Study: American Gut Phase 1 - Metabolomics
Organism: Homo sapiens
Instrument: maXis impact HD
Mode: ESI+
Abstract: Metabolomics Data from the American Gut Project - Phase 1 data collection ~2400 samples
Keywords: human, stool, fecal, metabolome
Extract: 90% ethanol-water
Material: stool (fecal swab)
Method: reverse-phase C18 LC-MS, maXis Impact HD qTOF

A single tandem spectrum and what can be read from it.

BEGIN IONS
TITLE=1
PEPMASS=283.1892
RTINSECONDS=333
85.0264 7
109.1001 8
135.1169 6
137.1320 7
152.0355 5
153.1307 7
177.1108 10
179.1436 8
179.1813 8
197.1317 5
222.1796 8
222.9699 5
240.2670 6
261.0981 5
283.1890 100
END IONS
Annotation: Tentative composition C14H28NaO4+. This scan alone may not settle the call.
